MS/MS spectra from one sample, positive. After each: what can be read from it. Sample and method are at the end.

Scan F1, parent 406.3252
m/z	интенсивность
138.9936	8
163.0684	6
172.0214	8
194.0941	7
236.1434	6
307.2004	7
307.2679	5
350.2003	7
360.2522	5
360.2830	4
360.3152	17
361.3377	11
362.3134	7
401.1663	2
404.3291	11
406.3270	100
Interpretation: Best ion formula, uncertain: C23H45NNaO3+. This ion alone may not settle the call. Observed at 7.8 min.

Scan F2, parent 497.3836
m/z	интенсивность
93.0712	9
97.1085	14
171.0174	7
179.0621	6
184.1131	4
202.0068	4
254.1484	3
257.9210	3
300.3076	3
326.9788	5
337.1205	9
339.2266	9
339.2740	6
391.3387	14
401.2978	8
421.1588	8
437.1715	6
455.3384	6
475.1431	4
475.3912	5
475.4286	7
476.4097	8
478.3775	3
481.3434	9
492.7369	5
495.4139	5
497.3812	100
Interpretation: Mass differences fit C3H6 to 455.3384. Small ions: 93.0712 C7H9+. Observed at 7.8 min.

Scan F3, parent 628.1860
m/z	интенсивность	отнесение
121.0175	7
123.0139	9
152.9957	8
171.0134	42	C3H7O8+
172.0195	16
223.0682	30
224.0692	11
225.0153	12
225.0516	15
250.9668	8
267.0081	18
268.9860	9
270.9611	8
276.1787	11	C13H26NO5+
281.0266	9	C12H9O8+
285.0136	24
297.0862	16
299.0566	32	C16H11O6+
300.0597	28
355.0691	93
356.0458	10	C10H14NO13+
356.0747	15
357.0646	11	C11H17O13+
359.0256	13	C13H11O12+
365.1233	7	C18H21O8+
371.1051	100
372.1030	30
373.0626	8	C11H17O14+
373.0985	15	C12H21O13+
374.0825	10
391.3017	24
392.3127	7
429.0876	14	C14H21O15+
445.1305	16
446.1294	10	C18H24NO12+
447.1179	9	C18H23O13+
Interpretation: Best ion formula, uncertain: C27H34NO16+. Observed at 8.2 min.

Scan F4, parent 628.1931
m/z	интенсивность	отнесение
118.9870	7
121.0218	9
137.0048	6
138.0101	16
139.0159	7
145.0326	11
152.9567	7
152.9798	7
153.0052	13
154.0063	9
155.0232	21
156.0111	8
171.0139	100	C3H7O8+
172.0143	32
173.0132	10
189.0339	9
223.0640	16
225.0374	11	C10H9O6+
297.0886	6	C21H13O2+
298.0285	8
299.0711	12	C20H11O3+
300.0528	6
315.0944	8
355.0657	23	C15H15O10+
357.0654	16	C11H17O13+
371.1083	27	C20H19O7+
373.0512	7	C18H13O9+
389.2951	6
391.3052	31
392.2945	20
393.3355	9
425.1318	7
434.3132	7
445.0904	11
445.1183	17	C15H25O15+
547.1364	8
Interpretation: Best ion formula, uncertain: C27H34NO16+. A better scan would help confirm this. Observed at 8.2 min.

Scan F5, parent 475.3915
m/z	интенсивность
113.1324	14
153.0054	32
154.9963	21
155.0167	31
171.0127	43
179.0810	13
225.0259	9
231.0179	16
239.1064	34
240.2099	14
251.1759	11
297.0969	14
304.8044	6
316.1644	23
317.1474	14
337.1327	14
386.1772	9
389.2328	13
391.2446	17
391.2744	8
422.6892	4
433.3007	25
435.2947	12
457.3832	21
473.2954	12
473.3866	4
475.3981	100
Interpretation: Mass differences fit H2O to 457.3832. Small ions: 113.1324 C8H17+. Observed at 8.2 min.

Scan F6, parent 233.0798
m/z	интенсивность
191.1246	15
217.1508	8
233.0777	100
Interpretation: Best ion formula, uncertain: C11H14NaO4+. This ion alone may not settle the call. Observed at 8.4 min.

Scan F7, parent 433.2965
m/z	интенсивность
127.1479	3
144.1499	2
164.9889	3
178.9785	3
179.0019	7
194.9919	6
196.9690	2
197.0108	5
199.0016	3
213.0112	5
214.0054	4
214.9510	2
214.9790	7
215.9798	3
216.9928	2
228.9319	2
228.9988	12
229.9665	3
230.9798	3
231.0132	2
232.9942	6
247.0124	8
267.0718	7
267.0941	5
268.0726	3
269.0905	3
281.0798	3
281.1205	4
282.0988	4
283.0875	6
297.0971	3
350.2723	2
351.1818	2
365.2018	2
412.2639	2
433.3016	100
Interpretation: Small ions: 144.1499 C7H18N3+, 127.1479 C9H19+. Observed at 8.7 min.

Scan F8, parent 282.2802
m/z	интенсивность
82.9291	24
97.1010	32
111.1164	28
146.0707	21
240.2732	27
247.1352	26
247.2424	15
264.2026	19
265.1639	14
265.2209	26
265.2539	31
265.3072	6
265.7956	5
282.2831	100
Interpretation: Mass differences fit NH3 to 265.2539, H2O + NH3 to 247.2424. Tentative formulas, best first: C18H36NO+ (score 0.60, explains 43%). If right, neutral C18H35NO, [M+H]+. Under C18H36NO+: peaks explained: 265.2539 C18H33O+, 247.2424 C18H31+, 111.1164 C8H15+, 97.1010 C7H13+. Observed at 8.8 min.

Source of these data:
Instrument: maXis
Method: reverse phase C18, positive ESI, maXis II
Run type: blank
Study: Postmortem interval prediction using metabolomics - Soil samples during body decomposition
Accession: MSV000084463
